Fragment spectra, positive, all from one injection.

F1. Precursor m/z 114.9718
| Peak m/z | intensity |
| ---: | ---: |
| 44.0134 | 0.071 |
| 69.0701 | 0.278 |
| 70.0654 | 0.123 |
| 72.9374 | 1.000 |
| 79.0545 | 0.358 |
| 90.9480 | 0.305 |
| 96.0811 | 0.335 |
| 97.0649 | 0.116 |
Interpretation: Reads as inorganic or metal-containing ion. This scan alone may not settle the call. Estimated probability 0.78. The spectrum may be mixed. RT 164 s. Energy setting: 30.

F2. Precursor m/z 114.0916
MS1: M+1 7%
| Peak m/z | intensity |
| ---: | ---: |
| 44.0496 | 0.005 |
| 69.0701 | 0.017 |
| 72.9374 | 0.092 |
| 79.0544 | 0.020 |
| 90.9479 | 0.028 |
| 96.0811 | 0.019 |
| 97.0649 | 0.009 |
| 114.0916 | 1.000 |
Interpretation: Mass differences fit NH3 to 97.0649, H2O to 96.0811, H2O + NH3 to 79.0544, CH3NO to 69.0701. Peaks explained: 96.0811 C6H10N+, 79.0544 C6H7+, 69.0701 C5H9+. Likely formula C6H11NO ([M+H]+, ion C6H12NO+). RT 164 s. Energy setting: 30.

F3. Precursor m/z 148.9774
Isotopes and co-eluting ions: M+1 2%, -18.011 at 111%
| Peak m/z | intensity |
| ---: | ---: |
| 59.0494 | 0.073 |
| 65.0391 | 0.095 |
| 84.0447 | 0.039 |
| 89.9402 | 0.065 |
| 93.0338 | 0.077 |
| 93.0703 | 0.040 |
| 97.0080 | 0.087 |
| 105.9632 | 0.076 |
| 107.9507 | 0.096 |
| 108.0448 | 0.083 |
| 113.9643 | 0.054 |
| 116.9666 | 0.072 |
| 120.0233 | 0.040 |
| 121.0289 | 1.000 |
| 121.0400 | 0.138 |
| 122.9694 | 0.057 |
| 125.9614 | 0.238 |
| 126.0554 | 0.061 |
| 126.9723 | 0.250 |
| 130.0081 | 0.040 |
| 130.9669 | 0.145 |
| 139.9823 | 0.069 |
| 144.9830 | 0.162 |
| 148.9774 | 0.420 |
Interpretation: Likely iron adduct ion: FeC3H6N2Na+. This scan alone may not settle the call. Estimated probability 0.94. RT 164 s. Energy setting: 30.

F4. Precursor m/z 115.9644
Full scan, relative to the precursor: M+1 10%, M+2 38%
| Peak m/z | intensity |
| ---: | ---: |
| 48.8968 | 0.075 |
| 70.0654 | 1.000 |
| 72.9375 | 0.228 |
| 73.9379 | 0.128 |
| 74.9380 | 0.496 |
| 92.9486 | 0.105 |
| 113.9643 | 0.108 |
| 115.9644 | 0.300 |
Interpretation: Reads as inorganic or metal-containing ion. This scan alone may not settle the call. Estimated probability 0.78. RT 173 s. Energy setting: 30.

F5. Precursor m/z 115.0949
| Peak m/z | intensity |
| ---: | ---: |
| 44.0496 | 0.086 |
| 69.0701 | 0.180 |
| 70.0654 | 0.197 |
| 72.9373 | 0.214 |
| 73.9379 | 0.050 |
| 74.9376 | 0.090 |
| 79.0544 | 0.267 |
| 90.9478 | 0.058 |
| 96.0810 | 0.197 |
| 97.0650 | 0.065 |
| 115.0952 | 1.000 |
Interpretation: Best ion formula, uncertain: C6H12NO+. What was isolated is the M+1 isotope of that ion. Estimated probability 0.68. The spectrum may be mixed. RT 167 s. Energy setting: 30.

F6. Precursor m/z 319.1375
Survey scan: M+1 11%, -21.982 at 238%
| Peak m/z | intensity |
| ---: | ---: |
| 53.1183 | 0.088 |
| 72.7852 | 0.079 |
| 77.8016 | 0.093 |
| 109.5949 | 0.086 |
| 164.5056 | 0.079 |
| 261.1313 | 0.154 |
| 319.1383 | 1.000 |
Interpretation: Composition C12H24NaO8+; not identified further. This scan alone may not settle the call. RT 169 s. Energy setting: 30.

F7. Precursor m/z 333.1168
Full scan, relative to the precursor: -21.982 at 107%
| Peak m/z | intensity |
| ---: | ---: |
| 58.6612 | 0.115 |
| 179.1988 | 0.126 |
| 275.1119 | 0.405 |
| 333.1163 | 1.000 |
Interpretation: Composition C12H22NaO9+; not identified further. Another ion of the same compound would help confirm this. Estimated probability 0.91. RT 174 s. Energy setting: 30.

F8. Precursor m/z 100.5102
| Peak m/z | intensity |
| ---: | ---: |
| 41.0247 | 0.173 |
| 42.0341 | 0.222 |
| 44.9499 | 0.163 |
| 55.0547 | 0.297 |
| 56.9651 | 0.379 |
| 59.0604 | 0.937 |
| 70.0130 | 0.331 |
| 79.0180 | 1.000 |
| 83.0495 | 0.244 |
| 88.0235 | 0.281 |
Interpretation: Formula: undetermined. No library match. RT 170 s. Energy setting: 30.

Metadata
Acquired on: Thermo Orbitrap Exploris 120
This injection: treatment: thermophilic isolate inoculated, 55 C for 48 hours; method: positive ion mode; group: thermophile; material: sterilized milk culture; strain: isolate FR1; chromatography: Reversed phase; ACQUITY UPLC HSS T3 (150 x 2.1mm,1.8um)
Title: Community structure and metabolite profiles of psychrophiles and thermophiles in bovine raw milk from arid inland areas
